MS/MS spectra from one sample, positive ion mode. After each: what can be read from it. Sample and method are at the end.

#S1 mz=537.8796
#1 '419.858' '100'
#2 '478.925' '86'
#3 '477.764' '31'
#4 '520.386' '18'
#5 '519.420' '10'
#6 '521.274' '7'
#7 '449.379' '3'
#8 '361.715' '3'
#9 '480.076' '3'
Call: Reads as inorganic or metal-containing ion. Confidence 0.80. Retention time: 597 s.

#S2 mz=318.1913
#1 '99.044' '100' (C5H7O2+)
#2 '97.065' '45' (C6H9O+)
#3 '157.086' '43' (C8H13O3+)
#4 '115.075' '35' (C6H11O2+)
#5 '101.060' '16' (C5H9O2+)
#6 '113.060' '12' (C6H9O2+)
#7 '276.818' '9'
#8 '123.081' '9' (C8H11O+)
#9 '141.092' '8' (C8H13O2+)
#10 '169.086' '6' (C9H13O3+)
#11 '294.830' '6'
#12 '145.050' '6' (C6H9O4+)
#13 '95.085' '5' (C7H11+)
#14 '125.060' '5' (C7H9O2+)
#15 '111.080' '5' (C7H11O+)
#16 '111.044' '5' (C6H7O2+)
#17 '137.096' '4' (C9H13O+)
#18 '125.097' '4'
Call: C15H28NO6+; most likely C15H24O6 as [M+NH4]+. No structure assigned. Confidence 0.86. Retention time: 592 s.
Ranked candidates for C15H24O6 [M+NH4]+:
0.11 CC=COC1C(C2COC(C)(C)O2)OC2OC(C)(C)OC21
0.89 none of these

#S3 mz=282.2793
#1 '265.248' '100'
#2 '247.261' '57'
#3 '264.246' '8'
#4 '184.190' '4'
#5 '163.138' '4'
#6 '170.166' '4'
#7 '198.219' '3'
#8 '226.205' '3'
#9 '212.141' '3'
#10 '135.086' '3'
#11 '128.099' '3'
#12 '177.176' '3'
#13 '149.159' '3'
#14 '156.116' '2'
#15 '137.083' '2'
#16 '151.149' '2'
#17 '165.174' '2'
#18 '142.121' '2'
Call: Tentative composition C18H36NO+. Some main peaks are unassigned, so the spectrum may be mixed. Retention time: 605 s.

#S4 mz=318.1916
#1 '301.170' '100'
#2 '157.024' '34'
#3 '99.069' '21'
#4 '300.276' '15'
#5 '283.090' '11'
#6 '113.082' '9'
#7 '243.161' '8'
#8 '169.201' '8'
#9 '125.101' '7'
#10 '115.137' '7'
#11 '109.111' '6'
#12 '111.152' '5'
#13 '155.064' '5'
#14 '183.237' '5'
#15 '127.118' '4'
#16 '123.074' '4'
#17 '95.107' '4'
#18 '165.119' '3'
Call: Tentative composition C15H28NO6+. This scan alone may not settle the call. Some main peaks are unassigned, so the spectrum may be mixed. Retention time: 613 s.

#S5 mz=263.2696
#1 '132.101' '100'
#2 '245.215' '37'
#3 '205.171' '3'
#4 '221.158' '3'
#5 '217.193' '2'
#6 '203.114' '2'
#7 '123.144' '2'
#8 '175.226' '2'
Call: Tentative composition C14H35N2O2+. This scan alone may not settle the call. Retention time: 615 s.

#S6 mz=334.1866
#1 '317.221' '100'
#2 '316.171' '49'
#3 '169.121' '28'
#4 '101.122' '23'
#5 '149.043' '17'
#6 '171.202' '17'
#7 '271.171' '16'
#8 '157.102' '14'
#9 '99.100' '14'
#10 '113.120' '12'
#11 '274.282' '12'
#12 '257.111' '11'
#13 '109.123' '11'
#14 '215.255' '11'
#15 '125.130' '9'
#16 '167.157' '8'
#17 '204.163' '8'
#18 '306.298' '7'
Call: Tentative composition C15H28NO7+. This scan alone may not settle the call. Retention time: 591 s.

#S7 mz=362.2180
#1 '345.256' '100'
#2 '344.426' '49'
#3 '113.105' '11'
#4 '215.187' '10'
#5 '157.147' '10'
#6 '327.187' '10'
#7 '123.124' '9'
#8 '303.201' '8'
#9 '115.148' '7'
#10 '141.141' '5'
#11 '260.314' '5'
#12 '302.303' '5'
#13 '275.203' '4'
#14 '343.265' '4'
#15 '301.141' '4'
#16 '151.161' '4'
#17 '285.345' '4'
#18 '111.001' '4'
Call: Tentative composition C17H32NO7+. This scan alone may not settle the call. Retention time: 622 s.

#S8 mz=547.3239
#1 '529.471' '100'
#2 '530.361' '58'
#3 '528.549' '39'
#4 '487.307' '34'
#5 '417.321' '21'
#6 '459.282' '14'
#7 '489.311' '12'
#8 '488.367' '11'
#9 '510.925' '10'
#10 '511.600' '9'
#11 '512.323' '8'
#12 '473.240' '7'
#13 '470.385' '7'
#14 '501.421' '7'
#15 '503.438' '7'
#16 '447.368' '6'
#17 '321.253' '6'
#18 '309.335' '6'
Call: Tentative composition C29H48NaO8+. Retention time: 608 s.

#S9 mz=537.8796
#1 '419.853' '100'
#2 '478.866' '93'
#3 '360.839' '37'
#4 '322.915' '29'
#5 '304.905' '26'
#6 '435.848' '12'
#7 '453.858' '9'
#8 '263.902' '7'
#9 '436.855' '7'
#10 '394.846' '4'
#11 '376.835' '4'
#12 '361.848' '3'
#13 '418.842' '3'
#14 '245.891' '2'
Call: Reads as inorganic or metal-containing ion. Confidence 0.80. Retention time: 596 s.

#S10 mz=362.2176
#1 '345.190' '100' (C17H29O7+ loss of NH3)
#2 '344.294' '34'
#3 '113.136' '12'
#4 '157.127' '11'
#5 '115.086' '10'
#6 '327.287' '10'
#7 '302.239' '9'
#8 '287.207' '7'
#9 '181.201' '6'
#10 '343.301' '6'
#11 '215.201' '4' (C13H27O2+)
#12 '295.182' '4'
#13 '299.220' '4'
#14 '232.268' '4'
#15 '109.146' '3'
#16 '274.267' '3'
#17 '301.287' '3'
#18 '260.212' '3'
Call: C17H32NO7+; most likely C17H28O7 as [M+NH4]+. No structure assigned. This scan alone may not settle the call. Confidence 0.75. Retention time: 610 s.

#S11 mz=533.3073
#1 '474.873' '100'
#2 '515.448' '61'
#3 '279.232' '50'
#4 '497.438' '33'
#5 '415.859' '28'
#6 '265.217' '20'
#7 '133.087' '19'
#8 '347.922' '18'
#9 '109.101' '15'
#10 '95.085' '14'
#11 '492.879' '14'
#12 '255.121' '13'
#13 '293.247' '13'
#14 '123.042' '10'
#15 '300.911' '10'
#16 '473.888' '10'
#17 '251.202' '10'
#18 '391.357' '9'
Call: Tentative composition C28H46NaO8+. This scan alone may not settle the call. Retention time: 598 s.

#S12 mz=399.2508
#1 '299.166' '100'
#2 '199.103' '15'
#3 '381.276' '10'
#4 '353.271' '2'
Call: Ion formula C18H40O7P+; adduct and structure open. This scan alone may not settle the call. Some main peaks are unassigned, so the spectrum may be mixed. Retention time: 607 s.

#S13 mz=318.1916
#1 '99.044' '100' (C5H7O2+)
#2 '97.065' '50' (C6H9O+)
#3 '157.086' '47' (C8H13O3+)
#4 '115.075' '35' (C6H11O2+)
#5 '101.060' '13' (C5H9O2+)
#6 '113.060' '13' (C6H9O2+)
#7 '123.080' '9' (C8H11O+)
#8 '141.091' '7' (C8H13O2+)
#9 '318.187' '7'
#10 '95.086' '7' (C7H11+)
#11 '169.086' '6' (C9H13O3+)
#12 '276.817' '6'
#13 '145.050' '6' (C6H9O4+)
#14 '127.075' '5' (C7H11O2+)
#15 '111.081' '5' (C7H11O+)
#16 '109.102' '4' (C8H13+)
#17 '143.070' '4' (C7H11O3+)
#18 '111.043' '4'
Call: C15H28NO6+; most likely C15H24O6 as [M+NH4]+. No structure assigned. Confidence 0.87. Retention time: 612 s.
Ranked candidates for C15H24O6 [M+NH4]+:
0.11 CC=COC1C(C2COC(C)(C)O2)OC2OC(C)(C)OC21
0.89 none of these

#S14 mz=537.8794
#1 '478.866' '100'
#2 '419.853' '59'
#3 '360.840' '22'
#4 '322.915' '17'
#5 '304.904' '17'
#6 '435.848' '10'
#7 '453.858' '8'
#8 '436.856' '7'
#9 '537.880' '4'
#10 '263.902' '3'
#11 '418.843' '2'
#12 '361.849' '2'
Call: Reads as inorganic or metal-containing ion. Confidence 0.80. Retention time: 623 s.

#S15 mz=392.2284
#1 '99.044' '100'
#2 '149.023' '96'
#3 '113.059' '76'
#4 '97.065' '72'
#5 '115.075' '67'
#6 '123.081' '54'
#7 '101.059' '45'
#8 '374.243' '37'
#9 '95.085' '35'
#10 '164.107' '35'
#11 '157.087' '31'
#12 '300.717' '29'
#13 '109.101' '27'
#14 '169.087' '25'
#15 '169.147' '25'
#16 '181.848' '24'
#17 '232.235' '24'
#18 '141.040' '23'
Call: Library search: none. No confident formula. Fragments with one fitting formula: 157.087 C8H13O3+, 123.081 C8H11O+, 109.101 C8H13+, 95.085 C7H11+. Retention time: 594 s.

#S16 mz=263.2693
#1 '132.138' '100' (C7H18NO+)
#2 '245.227' '15'
#3 '104.992' '10'
#4 '245.153' '7'
#5 '109.101' '5' (C8H13+)
#6 '95.085' '4' (C7H11+)
#7 '121.101' '4' (C9H13+)
#8 '123.080' '4'
#9 '123.117' '4'
#10 '135.117' '4'
#11 '203.108' '3'
#12 '245.118' '3'
#13 '217.159' '3'
#14 '137.096' '3'
#15 '161.132' '3'
#16 '245.191' '3'
#17 '217.123' '2'
#18 '227.143' '2'
Call: Tentative composition C14H35N2O2+. Confidence 0.74. Retention time: 599 s.

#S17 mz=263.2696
#1 '132.138' '100' (C7H18NO+)
#2 '104.992' '11'
#3 '245.227' '8'
#4 '245.154' '8'
#5 '245.117' '4'
#6 '217.159' '4'
#7 '203.107' '3'
#8 '123.081' '3'
#9 '137.096' '3'
#10 '217.122' '3'
#11 '245.190' '3'
#12 '109.101' '3'
#13 '175.112' '2'
Call: Tentative composition C14H35N2O2+. Confidence 0.74. Retention time: 615 s.

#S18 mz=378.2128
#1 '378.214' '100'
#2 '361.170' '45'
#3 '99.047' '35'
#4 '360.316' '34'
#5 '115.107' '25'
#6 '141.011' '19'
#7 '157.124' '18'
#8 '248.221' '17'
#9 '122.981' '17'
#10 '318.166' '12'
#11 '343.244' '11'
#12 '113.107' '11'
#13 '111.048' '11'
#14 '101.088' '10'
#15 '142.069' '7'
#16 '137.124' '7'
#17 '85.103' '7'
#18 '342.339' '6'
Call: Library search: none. No confident formula. Fragments with one fitting formula: 113.107 C6H13N2+. Retention time: 622 s.

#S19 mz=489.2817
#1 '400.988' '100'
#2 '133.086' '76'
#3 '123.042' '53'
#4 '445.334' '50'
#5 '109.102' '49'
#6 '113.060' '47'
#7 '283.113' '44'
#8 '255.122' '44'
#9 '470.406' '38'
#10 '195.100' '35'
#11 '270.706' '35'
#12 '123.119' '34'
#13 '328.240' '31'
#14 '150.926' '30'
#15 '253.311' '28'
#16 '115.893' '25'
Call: Tentative composition C26H42NaO7+. This scan alone may not settle the call. Retention time: 594 s.

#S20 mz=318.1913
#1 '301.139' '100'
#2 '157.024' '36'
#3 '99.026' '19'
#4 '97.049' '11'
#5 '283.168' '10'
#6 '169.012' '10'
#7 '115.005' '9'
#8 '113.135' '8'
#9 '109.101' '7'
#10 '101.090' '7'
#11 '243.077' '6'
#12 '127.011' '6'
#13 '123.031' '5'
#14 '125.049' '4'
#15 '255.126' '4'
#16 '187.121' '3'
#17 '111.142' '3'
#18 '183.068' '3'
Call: Ion formula C15H28NO6+; adduct and structure open. This scan alone may not settle the call. Some main peaks are unassigned, so the spectrum may be mixed. Retention time: 593 s.

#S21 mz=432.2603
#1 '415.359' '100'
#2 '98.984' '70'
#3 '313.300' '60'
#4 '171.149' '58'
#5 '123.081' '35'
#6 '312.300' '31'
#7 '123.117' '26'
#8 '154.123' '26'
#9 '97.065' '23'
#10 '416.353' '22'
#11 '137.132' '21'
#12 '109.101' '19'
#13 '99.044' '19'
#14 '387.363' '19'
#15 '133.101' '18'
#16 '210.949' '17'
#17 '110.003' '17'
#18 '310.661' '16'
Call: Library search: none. No confident formula. Fragments with one fitting formula: 154.123 C9H16NO+, 137.132 C10H17+, 133.101 C10H13+, 123.117 C9H15+, 123.081 C8H11O+, 109.101 C8H13+, 97.065 C6H9O+. Retention time: 618 s.

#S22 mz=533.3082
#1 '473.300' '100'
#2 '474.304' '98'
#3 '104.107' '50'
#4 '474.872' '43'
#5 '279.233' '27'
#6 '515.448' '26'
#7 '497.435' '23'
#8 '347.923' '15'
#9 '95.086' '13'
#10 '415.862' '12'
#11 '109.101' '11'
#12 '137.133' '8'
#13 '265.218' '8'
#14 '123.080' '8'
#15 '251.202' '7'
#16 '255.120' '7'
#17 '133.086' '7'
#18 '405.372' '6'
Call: Tentative composition C28H46NaO8+. This scan alone may not settle the call. Some main peaks are unassigned, so the spectrum may be mixed. Retention time: 613 s.

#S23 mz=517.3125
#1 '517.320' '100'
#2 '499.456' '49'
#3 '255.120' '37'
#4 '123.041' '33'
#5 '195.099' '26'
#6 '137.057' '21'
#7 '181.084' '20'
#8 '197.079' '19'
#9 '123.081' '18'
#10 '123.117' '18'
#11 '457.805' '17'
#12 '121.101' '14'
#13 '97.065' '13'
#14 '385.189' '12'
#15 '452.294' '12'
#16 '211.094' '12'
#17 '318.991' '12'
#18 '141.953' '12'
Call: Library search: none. No confident formula. Fragments with one fitting formula: 123.117 C9H15+, 123.081 C8H11O+, 121.101 C9H13+, 97.065 C6H9O+. Retention time: 618 s.

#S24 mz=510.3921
#1 '510.392' '100' (C26H57NO6P+ precursor)
#2 '104.107' '84' (C5H14NO+)
#3 '184.074' '14' (C5H15NO4P+)
#4 '125.000' '2'
Call: Likely the lipid LPC O-18:0 (C26H56NO6P, [M+H]+). Confidence 0.75. Retention time: 605 s.

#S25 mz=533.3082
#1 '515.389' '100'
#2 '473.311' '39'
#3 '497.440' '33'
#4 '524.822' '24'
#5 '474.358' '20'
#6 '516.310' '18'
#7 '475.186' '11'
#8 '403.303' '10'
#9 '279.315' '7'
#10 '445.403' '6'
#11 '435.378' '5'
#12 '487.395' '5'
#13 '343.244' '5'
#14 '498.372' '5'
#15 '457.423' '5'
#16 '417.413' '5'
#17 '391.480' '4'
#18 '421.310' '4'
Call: Tentative composition C28H46NaO8+. This scan alone may not settle the call. Retention time: 614 s.

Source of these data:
Organism: Homo sapiens
Instrument: LTQ Velos ETD
Sample: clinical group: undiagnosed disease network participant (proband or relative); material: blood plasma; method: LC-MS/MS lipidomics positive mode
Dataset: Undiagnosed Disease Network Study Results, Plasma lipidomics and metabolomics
